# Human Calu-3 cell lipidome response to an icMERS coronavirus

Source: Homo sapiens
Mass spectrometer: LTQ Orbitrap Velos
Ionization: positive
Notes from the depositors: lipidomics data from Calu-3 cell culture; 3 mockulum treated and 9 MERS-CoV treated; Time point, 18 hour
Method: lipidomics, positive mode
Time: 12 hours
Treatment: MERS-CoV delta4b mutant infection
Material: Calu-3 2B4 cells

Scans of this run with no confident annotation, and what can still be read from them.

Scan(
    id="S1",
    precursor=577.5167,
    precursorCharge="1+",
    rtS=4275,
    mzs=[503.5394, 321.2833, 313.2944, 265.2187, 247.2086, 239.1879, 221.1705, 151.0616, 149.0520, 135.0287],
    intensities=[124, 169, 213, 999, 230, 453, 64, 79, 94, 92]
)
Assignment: Ion formula probably C37H69O4+. This scan alone may not settle the call.

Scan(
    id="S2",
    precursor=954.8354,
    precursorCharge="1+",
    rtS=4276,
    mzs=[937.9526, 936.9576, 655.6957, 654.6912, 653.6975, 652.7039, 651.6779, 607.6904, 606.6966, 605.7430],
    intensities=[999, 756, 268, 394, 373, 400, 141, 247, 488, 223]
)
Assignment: Ion formula probably C61H110NO6+. What was isolated is the M+2 isotope of that ion.

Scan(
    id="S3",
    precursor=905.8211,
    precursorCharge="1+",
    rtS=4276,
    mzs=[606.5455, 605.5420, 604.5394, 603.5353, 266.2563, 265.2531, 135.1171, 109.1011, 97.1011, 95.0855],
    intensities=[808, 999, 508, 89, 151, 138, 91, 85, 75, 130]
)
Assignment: Low-mass fragments fit 135.1171 C10H15+, 109.1011 C8H13+, 97.1011 C7H13+, 95.0855 C7H11+. No formula scored well. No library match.

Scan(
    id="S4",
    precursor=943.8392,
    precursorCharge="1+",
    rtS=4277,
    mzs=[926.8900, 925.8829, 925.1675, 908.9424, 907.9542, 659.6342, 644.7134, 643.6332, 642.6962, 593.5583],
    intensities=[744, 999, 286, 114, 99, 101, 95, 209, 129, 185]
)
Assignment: Ion formula C59H111N2O6+; adduct and structure open. Another ion of the same compound would help confirm this. Some main peaks are unassigned, so the spectrum may be mixed.

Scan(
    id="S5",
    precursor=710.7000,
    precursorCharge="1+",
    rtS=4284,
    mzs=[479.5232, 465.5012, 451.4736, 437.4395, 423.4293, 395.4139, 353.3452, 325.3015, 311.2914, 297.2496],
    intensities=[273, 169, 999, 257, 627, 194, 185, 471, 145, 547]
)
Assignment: Ion formula probably C45H92NO4+.

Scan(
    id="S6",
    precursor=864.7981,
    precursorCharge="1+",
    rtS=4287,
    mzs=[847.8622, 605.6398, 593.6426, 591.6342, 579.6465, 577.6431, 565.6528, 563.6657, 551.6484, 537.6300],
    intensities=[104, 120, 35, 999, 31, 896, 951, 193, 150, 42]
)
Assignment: Ion formula probably C54H106NO6+. This scan alone may not settle the call.

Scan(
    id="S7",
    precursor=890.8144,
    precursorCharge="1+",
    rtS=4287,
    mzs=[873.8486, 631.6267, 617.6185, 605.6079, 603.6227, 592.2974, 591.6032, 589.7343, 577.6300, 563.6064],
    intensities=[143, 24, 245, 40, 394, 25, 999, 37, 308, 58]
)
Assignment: Ion formula probably C56H108NO6+. This scan alone may not settle the call.

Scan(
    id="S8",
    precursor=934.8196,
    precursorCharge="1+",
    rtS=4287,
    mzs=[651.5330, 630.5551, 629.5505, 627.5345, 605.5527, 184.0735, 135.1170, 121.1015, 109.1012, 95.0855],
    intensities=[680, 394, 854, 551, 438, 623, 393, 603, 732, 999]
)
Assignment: Low-mass fragments fit 135.1170 C10H15+, 121.1015 C9H13+, 109.1012 C8H13+, 95.0855 C7H11+. No formula scored well. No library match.

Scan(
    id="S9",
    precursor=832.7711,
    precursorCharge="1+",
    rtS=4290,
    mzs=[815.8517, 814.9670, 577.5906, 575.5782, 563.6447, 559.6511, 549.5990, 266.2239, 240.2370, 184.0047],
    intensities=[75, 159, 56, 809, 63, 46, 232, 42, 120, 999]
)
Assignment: Ion formula probably C53H102NO5+. This scan alone may not settle the call.

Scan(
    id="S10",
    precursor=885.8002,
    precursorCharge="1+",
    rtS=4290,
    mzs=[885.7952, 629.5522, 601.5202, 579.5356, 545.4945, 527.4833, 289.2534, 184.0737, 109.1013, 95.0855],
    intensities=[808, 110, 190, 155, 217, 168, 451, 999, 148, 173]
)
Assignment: Low-mass fragments fit 109.1013 C8H13+, 95.0855 C7H11+. No formula scored well. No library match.

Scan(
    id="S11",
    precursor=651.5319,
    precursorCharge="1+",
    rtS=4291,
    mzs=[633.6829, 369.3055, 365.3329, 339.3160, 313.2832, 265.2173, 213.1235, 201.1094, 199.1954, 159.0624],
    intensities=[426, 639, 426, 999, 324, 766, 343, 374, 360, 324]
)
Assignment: Ion formula probably C43H71O4+. This scan alone may not settle the call. Some main peaks are unassigned, so the spectrum may be mixed.

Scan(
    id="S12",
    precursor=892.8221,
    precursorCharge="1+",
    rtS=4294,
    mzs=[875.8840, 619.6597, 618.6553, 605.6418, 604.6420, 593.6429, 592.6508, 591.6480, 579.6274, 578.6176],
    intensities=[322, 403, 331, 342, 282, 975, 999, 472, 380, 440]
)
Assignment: Ion formula probably C56H108NO6+. What was isolated is the M+2 isotope of that ion.

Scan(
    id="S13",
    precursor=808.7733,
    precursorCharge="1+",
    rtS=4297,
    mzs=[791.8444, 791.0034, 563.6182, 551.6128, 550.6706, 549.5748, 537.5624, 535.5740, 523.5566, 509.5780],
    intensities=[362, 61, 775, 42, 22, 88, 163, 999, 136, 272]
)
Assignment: Ion formula probably C51H102NO5+. This scan alone may not settle the call.

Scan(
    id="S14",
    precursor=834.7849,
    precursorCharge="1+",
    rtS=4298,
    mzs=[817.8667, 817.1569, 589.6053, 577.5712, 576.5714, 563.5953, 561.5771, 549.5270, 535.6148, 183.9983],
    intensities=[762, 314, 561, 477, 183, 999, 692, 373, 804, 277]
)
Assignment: Ion formula probably C53H104NO5+. This scan alone may not settle the call.

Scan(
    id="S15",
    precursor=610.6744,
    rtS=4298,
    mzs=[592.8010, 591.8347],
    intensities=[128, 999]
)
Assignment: Reads as inorganic or metal-containing ion. This scan alone may not settle the call.

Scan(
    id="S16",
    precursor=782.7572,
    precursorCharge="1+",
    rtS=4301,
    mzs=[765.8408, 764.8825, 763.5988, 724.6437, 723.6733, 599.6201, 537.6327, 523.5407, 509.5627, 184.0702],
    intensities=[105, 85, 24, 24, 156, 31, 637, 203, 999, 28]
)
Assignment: Ion formula probably C49H100NO5+. This scan alone may not settle the call.

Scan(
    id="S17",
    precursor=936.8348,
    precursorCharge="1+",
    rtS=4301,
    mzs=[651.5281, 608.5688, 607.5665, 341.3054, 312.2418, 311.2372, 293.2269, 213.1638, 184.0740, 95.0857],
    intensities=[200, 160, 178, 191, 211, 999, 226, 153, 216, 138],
    label=["", "", "C39H75O4+", "C21H41O3+", "", "C22H31O+", "C22H29+", "C16H21+", "C9H12O4+•", "C7H11+"]
)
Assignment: Ion formula probably C61H110NO5+.

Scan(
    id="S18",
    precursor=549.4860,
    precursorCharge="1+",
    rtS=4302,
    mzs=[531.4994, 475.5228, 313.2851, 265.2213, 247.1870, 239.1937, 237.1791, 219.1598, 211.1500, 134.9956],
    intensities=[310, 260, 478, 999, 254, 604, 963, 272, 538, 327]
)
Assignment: Ion formula C35H65O4+; adduct and structure open. This scan alone may not settle the call. Some main peaks are unassigned, so the spectrum may be mixed.

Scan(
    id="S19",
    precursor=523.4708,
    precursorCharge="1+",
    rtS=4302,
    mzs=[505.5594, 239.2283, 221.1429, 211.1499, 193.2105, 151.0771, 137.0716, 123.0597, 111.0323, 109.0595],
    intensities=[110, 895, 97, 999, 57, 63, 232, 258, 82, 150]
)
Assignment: Ion formula C33H63O4+; adduct and structure open. This scan alone may not settle the call.

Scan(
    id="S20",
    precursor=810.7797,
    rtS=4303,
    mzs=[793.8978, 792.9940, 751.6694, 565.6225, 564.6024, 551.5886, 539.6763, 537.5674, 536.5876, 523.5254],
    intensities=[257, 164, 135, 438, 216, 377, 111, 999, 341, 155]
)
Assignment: Ion formula probably C51H102NO5+. What was isolated is the M+2 isotope of that ion.

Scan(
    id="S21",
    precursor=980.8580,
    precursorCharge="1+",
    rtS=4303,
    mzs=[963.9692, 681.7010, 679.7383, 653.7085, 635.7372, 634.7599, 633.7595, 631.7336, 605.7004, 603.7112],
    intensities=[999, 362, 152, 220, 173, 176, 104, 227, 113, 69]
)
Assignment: Ion formula probably C63H114NO6+. This scan alone may not settle the call.

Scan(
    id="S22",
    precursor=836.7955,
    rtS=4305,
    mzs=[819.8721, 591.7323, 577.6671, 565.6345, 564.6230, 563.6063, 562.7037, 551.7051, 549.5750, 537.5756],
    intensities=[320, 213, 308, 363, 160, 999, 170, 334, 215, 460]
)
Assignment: Ion formula probably C53H104NO5+. What was isolated is the M+2 isotope of that ion.

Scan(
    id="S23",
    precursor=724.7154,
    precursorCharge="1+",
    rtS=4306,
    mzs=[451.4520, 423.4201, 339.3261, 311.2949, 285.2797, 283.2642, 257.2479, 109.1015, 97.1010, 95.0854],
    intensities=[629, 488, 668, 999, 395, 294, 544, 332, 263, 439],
    label=["C30H59O2+", "C28H55O2+", "C22H43O2+", "C20H39O2+", "C18H37O2+", "C18H35O2+", "C16H33O2+", "C8H13+", "C7H13+", "C7H11+"]
)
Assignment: [M+NH4]+ of C46H90O4; a weak lead is 2-hexadecanoyloxytetradecyl hexadecanoate, CCCCCCCCCCCCCCCC(=O)OCC(CCCCCCCCCCCC)OC(=O)CCCCCCCCCCCCCCC or something close to it.

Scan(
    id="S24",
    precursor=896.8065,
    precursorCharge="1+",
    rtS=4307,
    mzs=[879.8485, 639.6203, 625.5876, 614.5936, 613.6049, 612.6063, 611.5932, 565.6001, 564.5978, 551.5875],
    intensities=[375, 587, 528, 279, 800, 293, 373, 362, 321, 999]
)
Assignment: Ion formula probably C58H106NO5+. This scan alone may not settle the call.

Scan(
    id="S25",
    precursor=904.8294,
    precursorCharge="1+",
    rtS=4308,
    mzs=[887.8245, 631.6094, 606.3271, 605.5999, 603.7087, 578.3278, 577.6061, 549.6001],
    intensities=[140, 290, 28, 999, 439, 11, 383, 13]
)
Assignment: Ion formula C57H110NO6+; adduct and structure open. This scan alone may not settle the call.

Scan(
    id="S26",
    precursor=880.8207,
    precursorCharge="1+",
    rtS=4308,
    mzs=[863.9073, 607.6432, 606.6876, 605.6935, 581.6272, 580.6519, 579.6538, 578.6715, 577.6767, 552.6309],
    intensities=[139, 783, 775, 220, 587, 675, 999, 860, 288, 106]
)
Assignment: Ion formula probably C55H108NO6+. What was isolated is the M+2 isotope of that ion.

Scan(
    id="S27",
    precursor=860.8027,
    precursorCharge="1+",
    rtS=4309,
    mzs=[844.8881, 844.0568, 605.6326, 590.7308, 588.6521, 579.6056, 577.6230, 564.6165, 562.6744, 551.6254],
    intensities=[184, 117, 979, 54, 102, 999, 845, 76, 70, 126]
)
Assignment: Ion formula probably C55H106NO5+. This scan alone may not settle the call.

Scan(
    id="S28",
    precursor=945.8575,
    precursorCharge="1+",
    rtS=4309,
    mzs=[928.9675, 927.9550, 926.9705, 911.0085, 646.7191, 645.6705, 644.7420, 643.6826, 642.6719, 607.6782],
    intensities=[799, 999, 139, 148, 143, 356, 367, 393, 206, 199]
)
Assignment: Ion formula probably C59H113N2O6+. Another ion of the same compound would help confirm this.

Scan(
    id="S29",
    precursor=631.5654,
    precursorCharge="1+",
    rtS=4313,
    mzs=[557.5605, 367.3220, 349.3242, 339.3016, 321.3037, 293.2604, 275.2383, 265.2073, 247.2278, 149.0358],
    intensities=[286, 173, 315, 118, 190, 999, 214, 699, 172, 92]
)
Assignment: Ion formula C41H75O4+; adduct and structure open. This scan alone may not settle the call. Some main peaks are unassigned, so the spectrum may be mixed.

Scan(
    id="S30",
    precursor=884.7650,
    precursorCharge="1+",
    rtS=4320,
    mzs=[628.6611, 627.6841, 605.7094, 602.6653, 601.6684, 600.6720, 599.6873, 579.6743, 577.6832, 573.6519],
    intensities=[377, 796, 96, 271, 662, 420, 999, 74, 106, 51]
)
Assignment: Ion formula probably C56H102NO6+. This scan alone may not settle the call.

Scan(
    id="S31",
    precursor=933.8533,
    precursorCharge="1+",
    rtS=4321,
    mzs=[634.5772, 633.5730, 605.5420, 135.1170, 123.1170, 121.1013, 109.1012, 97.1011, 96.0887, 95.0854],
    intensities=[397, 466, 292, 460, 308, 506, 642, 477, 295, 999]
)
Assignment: Low-mass fragments fit 135.1170 C10H15+, 123.1170 C9H15+, 121.1013 C9H13+, 109.1012 C8H13+, 97.1011 C7H13+, 95.0854 C7H11+. No formula scored well. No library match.

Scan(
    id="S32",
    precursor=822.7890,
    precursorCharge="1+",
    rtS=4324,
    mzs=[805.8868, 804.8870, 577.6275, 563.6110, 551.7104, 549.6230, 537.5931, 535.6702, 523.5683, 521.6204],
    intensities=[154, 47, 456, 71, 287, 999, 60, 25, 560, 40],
    label=["", "", "C40H81O+", "", "", "", "", "", "", ""]
)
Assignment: Ion formula probably C52H104NO5+.
Structure candidates for C52H103NO5 [M+H]+, most likely first: CCCCCCCCC(CCCCCCCC)OC(=O)CCCCCCCN(CCO)CCCCCCCC(=O)OC(CCCCCCCC)CCCCCCCC, p=10%; CCCCCCCCC(CCCCCC)COC(=O)CCCCCCCN(CCCCO)CCCCCCCC(=O)OCC(CCCCCC)CCCCCCCC, p=3%; none of these, p=87%

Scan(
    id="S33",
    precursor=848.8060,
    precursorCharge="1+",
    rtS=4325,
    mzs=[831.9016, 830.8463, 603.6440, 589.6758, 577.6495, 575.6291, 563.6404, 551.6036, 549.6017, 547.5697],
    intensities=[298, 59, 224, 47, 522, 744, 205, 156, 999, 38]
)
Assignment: Ion formula probably C54H106NO5+. This scan alone may not settle the call.

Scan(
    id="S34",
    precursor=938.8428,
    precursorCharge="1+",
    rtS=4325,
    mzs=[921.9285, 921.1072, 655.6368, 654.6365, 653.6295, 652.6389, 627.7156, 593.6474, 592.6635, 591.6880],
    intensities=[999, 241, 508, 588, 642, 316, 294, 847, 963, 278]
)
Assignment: Ion formula probably C61H110NO5+. What was isolated is the M+2 isotope of that ion.
